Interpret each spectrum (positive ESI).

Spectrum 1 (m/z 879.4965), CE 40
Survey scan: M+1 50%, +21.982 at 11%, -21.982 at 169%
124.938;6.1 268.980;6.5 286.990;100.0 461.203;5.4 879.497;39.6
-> C45H77NaO13P+; most likely C45H77O13P as [M+Na]+. No structure assigned. Class: Glycerophospholipids. A better scan would help confirm this. (p = 0.85). Eluted at 7.6 min.

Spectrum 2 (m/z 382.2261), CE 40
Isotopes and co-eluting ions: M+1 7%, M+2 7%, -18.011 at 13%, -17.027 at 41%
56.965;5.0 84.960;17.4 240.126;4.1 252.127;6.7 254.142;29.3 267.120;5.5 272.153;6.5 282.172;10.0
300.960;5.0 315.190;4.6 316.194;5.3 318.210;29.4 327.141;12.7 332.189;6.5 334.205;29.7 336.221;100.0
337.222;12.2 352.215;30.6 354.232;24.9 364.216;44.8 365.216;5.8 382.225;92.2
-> Reads as calcium adduct ion (CaC16H39N2O3Cl+). (p = 0.51). Eluted at 7.5 min.

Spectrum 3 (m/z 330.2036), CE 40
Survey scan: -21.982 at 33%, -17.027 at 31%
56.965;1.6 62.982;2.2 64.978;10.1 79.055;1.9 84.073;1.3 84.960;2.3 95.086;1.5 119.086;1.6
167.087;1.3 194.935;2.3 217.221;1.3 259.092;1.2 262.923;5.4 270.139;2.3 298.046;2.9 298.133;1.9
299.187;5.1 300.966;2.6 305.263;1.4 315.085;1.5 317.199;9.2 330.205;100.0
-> Ion formula C18H29NNaO3+; adduct and structure open. This ion alone may not settle the call. Eluted at 7.6 min.

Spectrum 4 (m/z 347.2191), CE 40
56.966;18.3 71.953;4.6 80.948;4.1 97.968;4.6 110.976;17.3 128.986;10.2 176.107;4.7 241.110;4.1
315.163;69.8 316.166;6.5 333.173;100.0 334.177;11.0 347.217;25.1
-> Tentative composition C19H32NaO4+. This ion alone may not settle the call. Some main peaks are unassigned, so the spectrum may be mixed. The spectrum may be mixed. Eluted at 7.6 min.

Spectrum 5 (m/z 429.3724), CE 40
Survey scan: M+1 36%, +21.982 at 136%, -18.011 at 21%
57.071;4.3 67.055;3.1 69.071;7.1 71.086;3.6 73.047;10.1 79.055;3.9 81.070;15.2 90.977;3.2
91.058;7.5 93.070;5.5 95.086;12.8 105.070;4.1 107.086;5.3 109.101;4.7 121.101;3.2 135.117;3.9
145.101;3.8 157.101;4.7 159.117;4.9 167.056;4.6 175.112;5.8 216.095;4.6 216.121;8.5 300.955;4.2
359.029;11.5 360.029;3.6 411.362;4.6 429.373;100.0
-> Fragments: 95.086 C7H11+, 81.070 C6H9+. C29H49O2+; most likely C29H48O2 as [M+H]+. No structure assigned. Class: Steroids and steroid derivatives. (p = 0.90). Eluted at 7.6 min.
Chance of each structure for C29H48O2 [M+H]+: CCC(CCC(C)C1CCC2C3C(=O)C=C4CC(O)CCC4(C)C3CCC12C)C(C)C 28% | CCC(CCC(C)C1CCC2C3C(C=O)=C4CC(O)CCC4(C)C3CCC12C)C(C)C 6% | 1alpha-Hydroxyvitamin D5, C=C1C(=CC=C2CCCC3(C)C2CCC3C(C)CCC(CC)C(C)C)CC(O)CC1O 3% | Stigmastane-3,6-dione, CCC(CCC(C)C1CCC2C3CC(=O)C4CC(=O)CCC4(C)C3CCC12C)C(C)C 3% | not listed 60%

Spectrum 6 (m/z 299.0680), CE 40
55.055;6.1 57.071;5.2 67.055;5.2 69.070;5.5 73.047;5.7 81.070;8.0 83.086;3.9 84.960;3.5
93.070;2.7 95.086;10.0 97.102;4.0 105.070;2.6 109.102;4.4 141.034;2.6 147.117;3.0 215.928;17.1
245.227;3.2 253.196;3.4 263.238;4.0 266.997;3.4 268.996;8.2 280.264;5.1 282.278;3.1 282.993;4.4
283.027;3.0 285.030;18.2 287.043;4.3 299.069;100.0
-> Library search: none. Formula: undetermined. By mass alone: 109.102 C8H13+, 97.102 C7H13+, 95.086 C7H11+, 81.070 C6H9+, 69.070 C5H9+, 67.055 C5H7+, 57.071 C4H9+, 55.055 C4H7+. The spectrum may be mixed. Eluted at 7.6 min.

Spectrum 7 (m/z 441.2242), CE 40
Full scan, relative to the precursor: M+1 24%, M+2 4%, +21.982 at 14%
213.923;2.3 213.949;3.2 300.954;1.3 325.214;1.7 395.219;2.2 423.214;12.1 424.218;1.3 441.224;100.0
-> Fragment formulas: 423.214 C24H32NaO5+, 395.219 C23H32NaO4+, 325.214 C20H30NaO2+. C24H34NaO6+; most likely C24H34O6 as [M+Na]+. No structure assigned. (p = 0.71). Eluted at 7.5 min.

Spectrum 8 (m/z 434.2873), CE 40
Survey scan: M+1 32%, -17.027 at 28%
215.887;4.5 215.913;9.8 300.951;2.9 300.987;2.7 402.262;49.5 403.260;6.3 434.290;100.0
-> Tentative composition C23H41NNaO5+. (p = 0.81). Eluted at 7.5 min.

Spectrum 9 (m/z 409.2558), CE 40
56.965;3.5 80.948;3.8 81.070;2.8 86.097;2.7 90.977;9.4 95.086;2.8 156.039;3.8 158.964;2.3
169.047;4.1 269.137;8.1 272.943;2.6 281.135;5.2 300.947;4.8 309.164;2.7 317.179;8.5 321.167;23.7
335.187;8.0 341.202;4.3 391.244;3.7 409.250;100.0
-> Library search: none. Formula: undetermined. By mass alone: 95.086 C7H11+, 86.097 C5H12N+, 81.070 C6H9+. The spectrum may be mixed. Eluted at 7.6 min.

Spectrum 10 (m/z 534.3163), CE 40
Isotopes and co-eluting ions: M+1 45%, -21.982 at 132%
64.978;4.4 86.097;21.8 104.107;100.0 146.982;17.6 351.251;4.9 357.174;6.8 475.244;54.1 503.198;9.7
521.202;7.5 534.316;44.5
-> Fragment formulas: 475.244 C21H41NaO8P+, 146.982 C2H5NaO4P+, 104.107 C5H14NO+, 86.097 C5H12N+. Tentatively the lipid LPC 16:0;O (C24H50NO8P, [M+Na]+). (p = 0.93). Eluted at 7.5 min.

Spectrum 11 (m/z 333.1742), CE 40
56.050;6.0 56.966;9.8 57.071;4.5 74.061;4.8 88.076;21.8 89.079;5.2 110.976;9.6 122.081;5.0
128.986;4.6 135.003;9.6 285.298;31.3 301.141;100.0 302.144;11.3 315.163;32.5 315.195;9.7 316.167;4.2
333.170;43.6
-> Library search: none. Formula: undetermined. By mass alone: 122.081 C4H12NO3+, 88.076 C4H10NO+, 56.050 C3H6N+. The spectrum may be mixed. Eluted at 7.5 min.

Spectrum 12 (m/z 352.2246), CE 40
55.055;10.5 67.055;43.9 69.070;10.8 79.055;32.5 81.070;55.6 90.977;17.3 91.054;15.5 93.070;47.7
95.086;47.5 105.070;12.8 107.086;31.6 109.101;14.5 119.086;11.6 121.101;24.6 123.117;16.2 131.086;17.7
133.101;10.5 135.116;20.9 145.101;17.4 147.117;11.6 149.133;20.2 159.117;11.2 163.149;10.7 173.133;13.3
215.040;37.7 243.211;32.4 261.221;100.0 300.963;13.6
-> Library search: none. Formula: undetermined. By mass alone: 149.133 C11H17+, 121.101 C9H13+, 107.086 C8H11+, 95.086 C7H11+, 93.070 C7H9+, 81.070 C6H9+, 79.055 C6H7+, 67.055 C5H7+. The spectrum may be mixed. Eluted at 7.5 min.

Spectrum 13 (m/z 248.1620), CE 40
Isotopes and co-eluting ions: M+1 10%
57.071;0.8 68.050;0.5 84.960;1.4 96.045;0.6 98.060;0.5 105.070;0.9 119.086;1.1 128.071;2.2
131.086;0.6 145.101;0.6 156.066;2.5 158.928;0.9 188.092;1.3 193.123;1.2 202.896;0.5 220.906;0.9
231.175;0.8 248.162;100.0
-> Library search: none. Formula: undetermined. By mass alone: 128.071 C6H10NO2+, 98.060 C5H8NO+, 96.045 C5H6NO+, 68.050 C4H6N+, 57.071 C4H9+. Eluted at 7.5 min.

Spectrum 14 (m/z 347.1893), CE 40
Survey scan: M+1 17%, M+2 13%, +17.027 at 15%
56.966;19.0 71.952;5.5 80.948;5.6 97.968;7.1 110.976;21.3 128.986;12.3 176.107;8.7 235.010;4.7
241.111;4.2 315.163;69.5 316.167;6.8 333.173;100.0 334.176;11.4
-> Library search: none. Candidate ion formulas, none certain: C17H31O5S+ 0.09. Eluted at 7.5 min.

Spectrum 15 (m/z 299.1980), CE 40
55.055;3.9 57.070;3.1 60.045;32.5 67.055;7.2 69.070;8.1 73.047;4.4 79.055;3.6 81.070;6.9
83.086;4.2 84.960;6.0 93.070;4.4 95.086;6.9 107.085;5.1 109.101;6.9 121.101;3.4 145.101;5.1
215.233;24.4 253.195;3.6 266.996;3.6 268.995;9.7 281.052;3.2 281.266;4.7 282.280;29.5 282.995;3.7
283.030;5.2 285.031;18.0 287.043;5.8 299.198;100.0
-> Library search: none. Formula: undetermined. By mass alone: 145.101 C11H13+, 109.101 C8H13+, 107.085 C8H11+, 95.086 C7H11+, 81.070 C6H9+, 69.070 C5H9+, 67.055 C5H7+, 60.045 C2H6NO+. The spectrum may be mixed. Eluted at 7.5 min.

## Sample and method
Organism or sample type: Triticum aestivum
Mass spectrometer: Thermo Q Exactive HF-X Orbitrap
Extract: 80% methanol
Strain: Zhoumai 22
Material: grain
Method: positive polarity, C18
Run details: cultivar: ZM22; sample source: wheat grains
Data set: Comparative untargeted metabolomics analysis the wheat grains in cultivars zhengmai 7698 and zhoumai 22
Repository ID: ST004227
